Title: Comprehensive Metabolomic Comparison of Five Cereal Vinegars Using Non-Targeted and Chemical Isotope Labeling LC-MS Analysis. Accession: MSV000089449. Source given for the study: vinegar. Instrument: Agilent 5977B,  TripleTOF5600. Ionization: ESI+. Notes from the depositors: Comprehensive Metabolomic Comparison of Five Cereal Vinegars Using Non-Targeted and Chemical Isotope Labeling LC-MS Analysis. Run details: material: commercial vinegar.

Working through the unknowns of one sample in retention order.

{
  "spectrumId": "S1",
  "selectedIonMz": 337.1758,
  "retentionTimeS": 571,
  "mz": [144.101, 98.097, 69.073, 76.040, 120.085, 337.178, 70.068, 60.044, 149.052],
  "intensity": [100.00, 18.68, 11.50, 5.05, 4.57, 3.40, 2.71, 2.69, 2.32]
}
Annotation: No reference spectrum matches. No confident formula. Fragments with one fitting formula: 98.097 C6H12N+, 76.040 C2H6NO2+.

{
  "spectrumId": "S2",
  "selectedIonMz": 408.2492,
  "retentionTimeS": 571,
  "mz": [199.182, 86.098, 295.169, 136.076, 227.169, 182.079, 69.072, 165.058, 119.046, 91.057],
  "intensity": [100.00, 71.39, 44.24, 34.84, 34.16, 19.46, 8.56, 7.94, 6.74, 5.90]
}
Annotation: [M+H]+ of C21H33N3O5; a weak lead is Ile-Ile-Tyr, CCC(C)C(N)C(=O)NC(C(=O)NC(Cc1ccc(O)cc1)C(=O)O)C(C)CC or something close to it. Likely class: Polypeptides. Confidence 0.52.
Structure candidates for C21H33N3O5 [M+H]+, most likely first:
- Ile-Ile-Tyr, CCC(C)C(N)C(=O)NC(C(=O)NC(Cc1ccc(O)cc1)C(=O)O)C(C)CC 0.07
- Ile-Leu-Tyr, CCC(C)C(N)C(=O)NC(CC(C)C)C(=O)NC(Cc1ccc(O)cc1)C(=O)O 0.07
- Leu-Leu-Tyr, CC(C)CC(N)C(=O)NC(CC(C)C)C(=O)NC(Cc1ccc(O)cc1)C(=O)O 0.06
- Leu-Ile-Tyr, CCC(C)C(NC(=O)C(N)CC(C)C)C(=O)NC(Cc1ccc(O)cc1)C(=O)O 0.06
- none of these 0.74
Peak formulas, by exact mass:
- 295.169 C20H23O2+
- 227.169 C16H21N+•
- 199.182 C11H23N2O+
- 136.076 C8H10NO+
- 119.046 C3H7N2O3+

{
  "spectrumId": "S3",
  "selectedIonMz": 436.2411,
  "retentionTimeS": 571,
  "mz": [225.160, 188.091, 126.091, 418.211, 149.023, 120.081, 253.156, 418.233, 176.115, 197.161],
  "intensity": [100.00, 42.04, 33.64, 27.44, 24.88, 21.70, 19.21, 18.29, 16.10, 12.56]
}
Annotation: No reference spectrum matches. Tentative formulas, best first: C22H34N3O6+ (score 0.20, explains 85%); C20H35N3NaO6+ (score 0.18, explains 85%). Losses from the precursor: H2O to 418.233. Fragments with one fitting formula: 120.081 C8H10N+.

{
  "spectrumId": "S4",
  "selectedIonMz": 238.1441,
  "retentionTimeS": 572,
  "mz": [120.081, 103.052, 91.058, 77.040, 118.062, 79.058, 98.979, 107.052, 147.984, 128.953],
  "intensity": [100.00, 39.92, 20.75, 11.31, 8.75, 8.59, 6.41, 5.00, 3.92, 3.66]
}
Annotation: Ion formula probably C13H20NO3+. This spectrum alone may not be enough to confirm it. Confidence 0.63.
Peak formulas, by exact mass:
- 120.081 C8H10N+

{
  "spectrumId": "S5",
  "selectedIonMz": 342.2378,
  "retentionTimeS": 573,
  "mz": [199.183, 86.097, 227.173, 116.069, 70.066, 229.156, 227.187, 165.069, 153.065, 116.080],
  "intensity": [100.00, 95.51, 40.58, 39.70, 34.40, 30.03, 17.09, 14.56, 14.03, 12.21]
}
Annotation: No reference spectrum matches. No confident formula. Fragments with one fitting formula: 86.097 C5H12N+, 70.066 C4H8N+.

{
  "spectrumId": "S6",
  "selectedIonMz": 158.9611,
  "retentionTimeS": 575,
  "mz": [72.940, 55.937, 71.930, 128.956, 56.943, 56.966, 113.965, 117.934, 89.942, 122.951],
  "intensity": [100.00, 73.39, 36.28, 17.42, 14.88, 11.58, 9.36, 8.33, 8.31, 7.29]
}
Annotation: Likely inorganic or metal-containing ion. Confidence 0.80.

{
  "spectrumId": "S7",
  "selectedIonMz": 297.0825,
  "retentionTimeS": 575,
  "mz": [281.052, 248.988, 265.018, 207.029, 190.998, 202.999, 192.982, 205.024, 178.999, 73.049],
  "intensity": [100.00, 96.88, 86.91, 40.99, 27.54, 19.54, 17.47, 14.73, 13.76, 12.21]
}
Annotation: Likely siloxane background ion. Confidence 0.95.

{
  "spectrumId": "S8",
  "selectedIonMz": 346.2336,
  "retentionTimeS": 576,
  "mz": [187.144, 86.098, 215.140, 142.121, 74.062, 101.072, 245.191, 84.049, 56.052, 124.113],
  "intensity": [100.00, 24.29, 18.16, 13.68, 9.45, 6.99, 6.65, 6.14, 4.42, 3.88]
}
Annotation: [M+H]+ of C16H31N3O5; a weak lead is Thr-Leu-Ile, CCC(C)C(NC(=O)C(CC(C)C)NC(=O)C(N)C(C)O)C(=O)O or something close to it. Likely class: Polypeptides. A better scan would help confirm this. Confidence 0.52.
Structure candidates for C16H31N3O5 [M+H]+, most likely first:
- Thr-Ile-Ile, CCC(C)C(NC(=O)C(NC(=O)C(N)C(C)O)C(C)CC)C(=O)O 0.12
- Thr-Ile-Leu, CCC(C)C(NC(=O)C(N)C(C)O)C(=O)NC(CC(C)C)C(=O)O 0.07
- Thr-Leu-Ile, CCC(C)C(NC(=O)C(CC(C)C)NC(=O)C(N)C(C)O)C(=O)O 0.05
- none of these 0.76
Peak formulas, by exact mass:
- 215.140 C10H19N2O3+
- 187.144 C9H19N2O2+
- 101.072 C4H9N2O+

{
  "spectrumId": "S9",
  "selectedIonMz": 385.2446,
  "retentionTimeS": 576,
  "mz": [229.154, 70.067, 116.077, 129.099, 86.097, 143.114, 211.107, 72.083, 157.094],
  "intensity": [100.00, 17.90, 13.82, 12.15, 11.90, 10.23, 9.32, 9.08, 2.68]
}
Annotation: Likely formula C18H32N4O5 ([M+H]+, ion C18H33N4O5+). A better scan would help confirm this. Confidence 0.93.
Peak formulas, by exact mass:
- 229.154 C11H21N2O3+
- 211.107 C10H15N2O3+
- 86.097 C5H12N+

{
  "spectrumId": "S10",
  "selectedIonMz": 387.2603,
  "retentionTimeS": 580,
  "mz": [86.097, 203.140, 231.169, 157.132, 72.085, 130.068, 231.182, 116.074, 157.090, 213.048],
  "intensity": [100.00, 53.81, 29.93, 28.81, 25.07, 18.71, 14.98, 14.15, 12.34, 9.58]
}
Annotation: Ion formula probably C18H35N4O5+. Confidence 0.70.
Peak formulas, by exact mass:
- 231.182 C10H23N4O2+
- 231.169 C11H23N2O3+
- 203.140 C9H19N2O3+
- 157.090 C11H11N+•
- 86.097 C5H12N+

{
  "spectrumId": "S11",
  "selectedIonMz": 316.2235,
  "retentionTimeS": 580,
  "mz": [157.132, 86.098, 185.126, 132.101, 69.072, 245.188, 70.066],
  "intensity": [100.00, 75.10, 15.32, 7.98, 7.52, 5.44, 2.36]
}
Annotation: Composition C15H30N3O4+; not identified further. A better scan would help confirm this.

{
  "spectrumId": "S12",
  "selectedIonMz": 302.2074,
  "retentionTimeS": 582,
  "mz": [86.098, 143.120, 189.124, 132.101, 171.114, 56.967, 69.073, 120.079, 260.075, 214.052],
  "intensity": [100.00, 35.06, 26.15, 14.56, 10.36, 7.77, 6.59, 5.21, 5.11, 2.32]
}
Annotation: Ion formula probably C14H28N3O4+. This spectrum alone may not be enough to confirm it. Much of the strong signal is not assigned to this ion.

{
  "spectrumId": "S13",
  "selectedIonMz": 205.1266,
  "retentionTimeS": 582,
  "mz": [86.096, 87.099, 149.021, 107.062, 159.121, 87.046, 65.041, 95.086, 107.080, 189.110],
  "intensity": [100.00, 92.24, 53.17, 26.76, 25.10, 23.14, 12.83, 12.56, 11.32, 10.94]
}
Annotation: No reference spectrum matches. No confident formula. Losses from the precursor: CH2O2 to 159.121.

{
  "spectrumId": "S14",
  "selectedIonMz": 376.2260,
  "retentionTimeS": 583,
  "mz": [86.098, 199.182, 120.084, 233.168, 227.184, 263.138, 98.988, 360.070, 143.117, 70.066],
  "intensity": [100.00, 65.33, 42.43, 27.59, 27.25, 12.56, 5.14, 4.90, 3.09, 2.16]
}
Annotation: [M+H]+ of C17H33N3O4S; a weak lead is Leu-Ile-Met, CCC(C)C(NC(=O)C(N)CC(C)C)C(=O)NC(CCSC)C(=O)O or something close to it. Confidence 0.51.
Peak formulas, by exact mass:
- 233.168 C11H25N2OS+
- 227.184 C14H27S+
- 199.182 C11H23N2O+
- 120.084 C5H14NS+
- 86.098 C5H12N+

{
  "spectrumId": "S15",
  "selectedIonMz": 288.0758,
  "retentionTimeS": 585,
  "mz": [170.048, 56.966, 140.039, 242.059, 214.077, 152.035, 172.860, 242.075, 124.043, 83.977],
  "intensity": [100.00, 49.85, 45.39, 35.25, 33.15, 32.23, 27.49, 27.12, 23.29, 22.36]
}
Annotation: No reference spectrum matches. No confident formula. Losses from the precursor: C2H2O3 to 214.077.

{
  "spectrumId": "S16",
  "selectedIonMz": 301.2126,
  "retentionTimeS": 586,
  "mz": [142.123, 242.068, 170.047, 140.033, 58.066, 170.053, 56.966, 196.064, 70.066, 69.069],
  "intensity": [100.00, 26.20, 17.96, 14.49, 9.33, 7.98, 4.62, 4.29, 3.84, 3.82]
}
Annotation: Ion formula probably C15H29N2O4+. Confidence 0.68.
Peak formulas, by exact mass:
- 142.123 C8H16NO+
- 58.066 C3H8N+

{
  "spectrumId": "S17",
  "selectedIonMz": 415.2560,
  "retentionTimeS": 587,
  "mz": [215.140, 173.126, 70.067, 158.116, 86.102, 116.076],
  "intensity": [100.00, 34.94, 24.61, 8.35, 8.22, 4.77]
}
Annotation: Likely formula C19H34N4O6 ([M+H]+, ion C19H35N4O6+). A better scan would help confirm this. Confidence 0.90.
Peak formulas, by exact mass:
- 215.140 C10H19N2O3+

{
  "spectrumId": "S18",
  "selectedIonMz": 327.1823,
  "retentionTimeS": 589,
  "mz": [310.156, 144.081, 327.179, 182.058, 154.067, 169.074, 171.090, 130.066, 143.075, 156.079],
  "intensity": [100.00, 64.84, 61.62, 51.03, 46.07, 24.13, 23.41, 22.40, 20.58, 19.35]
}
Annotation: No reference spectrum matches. No confident formula. Losses from the precursor: NH3 to 310.156. Fragments with one fitting formula: 144.081 C10H10N+, 130.066 C9H8N+.

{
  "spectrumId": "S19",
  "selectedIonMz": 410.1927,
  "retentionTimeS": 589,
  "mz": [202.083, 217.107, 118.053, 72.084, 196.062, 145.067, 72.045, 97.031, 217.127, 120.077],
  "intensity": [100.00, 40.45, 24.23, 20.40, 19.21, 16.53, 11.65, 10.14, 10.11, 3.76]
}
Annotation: Likely formula C19H27N3O7 ([M+H]+, ion C19H28N3O7+). A better scan would help confirm this. Confidence 0.89.
Structure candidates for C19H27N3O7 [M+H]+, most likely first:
- CC(C)C(NC(=O)C(N)CC(O)C(=O)O)C(=O)NC(Cc1ccccc1)C(=O)O (in silico) 0.10
- CC(C)C(NC(=O)C(N)C(O)CC(=O)O)C(=O)NC(Cc1ccccc1)C(=O)O (in silico) 0.06
- none of these 0.84
Peak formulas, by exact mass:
- 217.107 C10H17O5+
- 202.083 C7H12N3O4+
- 196.062 C12H8N2O+•
- 118.053 C7H6N2+•
- 72.045 C3H6NO+

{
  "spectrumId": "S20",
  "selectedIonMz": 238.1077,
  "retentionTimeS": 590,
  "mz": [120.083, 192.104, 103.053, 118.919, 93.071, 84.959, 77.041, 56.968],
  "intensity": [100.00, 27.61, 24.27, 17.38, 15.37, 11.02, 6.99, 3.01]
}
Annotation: Composition C12H16NO4+; not identified further. A better scan would help confirm this. Much of the strong signal is not assigned to this ion.

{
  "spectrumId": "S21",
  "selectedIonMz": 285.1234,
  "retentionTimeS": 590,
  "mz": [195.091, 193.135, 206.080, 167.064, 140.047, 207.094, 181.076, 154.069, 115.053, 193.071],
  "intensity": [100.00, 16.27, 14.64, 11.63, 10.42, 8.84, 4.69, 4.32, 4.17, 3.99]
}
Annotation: Likely formula C16H16N2O3 ([M+H]+, ion C16H17N2O3+). Confidence 0.70.
Peak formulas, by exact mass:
- 195.091 C13H11N2+ loss of C3H6O3
- 181.076 C12H9N2+
- 140.047 C7H8O3+•

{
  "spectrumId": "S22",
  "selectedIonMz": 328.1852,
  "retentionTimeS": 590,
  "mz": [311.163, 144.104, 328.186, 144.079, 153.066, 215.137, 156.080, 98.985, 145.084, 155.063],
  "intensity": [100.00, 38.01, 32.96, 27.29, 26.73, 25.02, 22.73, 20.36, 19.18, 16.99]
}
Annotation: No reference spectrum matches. No confident formula.

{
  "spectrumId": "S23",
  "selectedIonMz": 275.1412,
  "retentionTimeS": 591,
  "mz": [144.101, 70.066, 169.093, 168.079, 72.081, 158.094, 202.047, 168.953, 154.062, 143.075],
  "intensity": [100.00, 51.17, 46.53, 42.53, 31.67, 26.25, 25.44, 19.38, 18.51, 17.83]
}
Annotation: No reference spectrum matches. Tentative formulas, best first: C12H23N2O3S+ (score 0.21, explains 72%). Fragments with one fitting formula: 72.081 C4H10N+, 70.066 C4H8N+.

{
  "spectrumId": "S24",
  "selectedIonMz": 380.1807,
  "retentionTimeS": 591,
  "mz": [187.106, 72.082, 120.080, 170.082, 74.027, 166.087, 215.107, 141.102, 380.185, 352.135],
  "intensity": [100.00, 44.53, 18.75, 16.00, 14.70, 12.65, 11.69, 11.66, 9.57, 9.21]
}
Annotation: Composition C18H26N3O6+; not identified further. A better scan would help confirm this.

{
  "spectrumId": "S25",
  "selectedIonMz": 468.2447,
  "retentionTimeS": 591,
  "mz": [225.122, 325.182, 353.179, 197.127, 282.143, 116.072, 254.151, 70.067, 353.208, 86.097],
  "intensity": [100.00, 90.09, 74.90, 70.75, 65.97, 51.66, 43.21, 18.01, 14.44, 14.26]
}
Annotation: Likely formula C21H33N5O7 ([M+H]+, ion C21H34N5O7+). A better scan would help confirm this. Confidence 0.79.
Structure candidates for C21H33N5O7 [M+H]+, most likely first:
- CCC(C)C(NC(=O)C(CCC(N)=O)NC(=O)C1CCC(=O)N1)C(=O)N1CCCC1C(=O)O (in silico) 0.14
- none of these 0.86
Peak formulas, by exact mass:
- 353.208 C18H29N2O5+
- 254.151 C12H20N3O3+
- 197.127 C8H15N5O+•
- 116.072 C5H10NO2+
- 86.097 C5H12N+

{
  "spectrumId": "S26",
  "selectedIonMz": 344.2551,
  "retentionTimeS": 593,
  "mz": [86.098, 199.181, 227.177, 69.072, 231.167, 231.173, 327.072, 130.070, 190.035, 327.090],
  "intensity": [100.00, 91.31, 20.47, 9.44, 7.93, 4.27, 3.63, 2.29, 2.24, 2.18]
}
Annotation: Likely formula C17H33N3O4 ([M+H]+, ion C17H34N3O4+). A better scan would help confirm this. Confidence 0.74.
Peak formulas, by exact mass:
- 227.177 C12H23N2O2+
- 199.181 C11H23N2O+

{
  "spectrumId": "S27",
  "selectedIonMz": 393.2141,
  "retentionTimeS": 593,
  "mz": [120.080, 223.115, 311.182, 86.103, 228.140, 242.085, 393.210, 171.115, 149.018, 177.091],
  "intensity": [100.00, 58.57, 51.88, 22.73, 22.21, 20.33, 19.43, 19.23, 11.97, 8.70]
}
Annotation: Likely formula C19H28N4O5 ([M+H]+, ion C19H29N4O5+). Likely class: Polypeptides. A better scan would help confirm this. Confidence 0.86.
Peak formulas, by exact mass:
- 393.210 precursor
- 228.140 C15H18NO+
- 177.091 C11H13O2+
- 120.080 C8H10N+

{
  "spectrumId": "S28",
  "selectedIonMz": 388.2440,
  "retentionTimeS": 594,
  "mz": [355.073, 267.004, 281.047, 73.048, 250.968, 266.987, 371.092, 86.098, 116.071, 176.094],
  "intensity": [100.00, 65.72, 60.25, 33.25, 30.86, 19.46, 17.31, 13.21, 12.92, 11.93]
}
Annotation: Likely siloxane background ion. Confidence 0.95.

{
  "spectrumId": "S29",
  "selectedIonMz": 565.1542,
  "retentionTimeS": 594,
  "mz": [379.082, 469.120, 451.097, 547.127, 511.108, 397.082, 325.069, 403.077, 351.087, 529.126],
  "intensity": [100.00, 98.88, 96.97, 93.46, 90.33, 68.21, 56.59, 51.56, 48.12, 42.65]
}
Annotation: Likely formula C26H28O14 ([M+H]+, ion C26H29O14+). Much of the strong signal is not assigned to this ion.

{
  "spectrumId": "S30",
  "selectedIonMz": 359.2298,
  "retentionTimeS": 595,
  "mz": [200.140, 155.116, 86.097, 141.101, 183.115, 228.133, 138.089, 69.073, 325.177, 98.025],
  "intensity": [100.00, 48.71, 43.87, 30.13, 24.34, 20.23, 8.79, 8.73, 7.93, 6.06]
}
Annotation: Likely formula C16H30N4O5 ([M+H]+, ion C16H31N4O5+). A better scan would help confirm this. Confidence 0.86.
Structure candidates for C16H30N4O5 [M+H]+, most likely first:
- Leu-Asn-Ile, CCC(C)C(NC(=O)C(CC(N)=O)NC(=O)C(N)CC(C)C)C(=O)O 0.14
- Ile-Asn-Ile, CCC(C)C(N)C(=O)NC(CC(N)=O)C(=O)NC(C(=O)O)C(C)CC 0.09
- Ile-Asn-Leu, CCC(C)C(N)C(=O)NC(CC(N)=O)C(=O)NC(CC(C)C)C(=O)O 0.05
- Leu-Asn-Leu, CC(C)CC(N)C(=O)NC(CC(N)=O)C(=O)NC(CC(C)C)C(=O)O 0.05
- none of these 0.67
Peak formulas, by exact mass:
- 228.133 C10H18N3O3+
- 200.140 C9H18N3O2+
- 98.025 C4H4NO2+
- 86.097 C5H12N+

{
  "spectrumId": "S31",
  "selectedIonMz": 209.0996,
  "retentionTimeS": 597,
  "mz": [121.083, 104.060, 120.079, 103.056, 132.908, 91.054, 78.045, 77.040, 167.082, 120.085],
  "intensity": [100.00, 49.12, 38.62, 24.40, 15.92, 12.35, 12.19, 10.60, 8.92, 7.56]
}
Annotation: Composition C11H14NO3+; not identified further. The selected precursor is its M+1 isotope peak.

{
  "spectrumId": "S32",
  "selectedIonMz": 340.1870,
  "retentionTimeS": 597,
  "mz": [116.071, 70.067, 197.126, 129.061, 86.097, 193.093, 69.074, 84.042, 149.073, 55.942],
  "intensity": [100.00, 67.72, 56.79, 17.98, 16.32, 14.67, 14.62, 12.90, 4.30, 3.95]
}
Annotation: Ion formula probably C16H26N3O5+. Another ion of the same compound would help confirm this.

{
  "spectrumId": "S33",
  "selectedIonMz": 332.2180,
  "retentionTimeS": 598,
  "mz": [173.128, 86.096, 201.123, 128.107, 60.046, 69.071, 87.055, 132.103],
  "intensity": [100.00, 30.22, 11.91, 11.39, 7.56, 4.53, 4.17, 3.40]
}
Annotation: [M+H]+ of C15H29N3O5; a weak lead is Ser-Ile-Leu, CCC(C)C(NC(=O)C(N)CO)C(=O)NC(CC(C)C)C(=O)O or something close to it. Likely class: Carboxylic acids and derivatives. Confidence 0.51.
Structure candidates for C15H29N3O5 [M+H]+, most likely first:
- Ser-Ile-Ile, CCC(C)C(NC(=O)C(NC(=O)C(N)CO)C(C)CC)C(=O)O 0.16
- Ser-Ile-Leu, CCC(C)C(NC(=O)C(N)CO)C(=O)NC(CC(C)C)C(=O)O 0.10
- Ser-Leu-Leu, CC(C)CC(NC(=O)C(CC(C)C)NC(=O)C(N)CO)C(=O)O 0.04
- Ser-Leu-Ile, CCC(C)C(NC(=O)C(CC(C)C)NC(=O)C(N)CO)C(=O)O 0.04
- none of these 0.66
Peak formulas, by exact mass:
- 201.123 C9H17N2O3+
- 173.128 C8H17N2O2+
- 128.107 C7H14NO+
- 87.055 C3H7N2O+
- 86.096 C5H12N+
- 69.071 C5H9+

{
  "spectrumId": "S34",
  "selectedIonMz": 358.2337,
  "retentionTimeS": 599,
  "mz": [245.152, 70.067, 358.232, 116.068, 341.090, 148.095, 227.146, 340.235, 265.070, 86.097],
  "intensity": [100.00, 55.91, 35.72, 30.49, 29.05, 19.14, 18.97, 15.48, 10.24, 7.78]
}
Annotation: Likely formula C17H31N3O5 ([M+H]+, ion C17H32N3O5+).
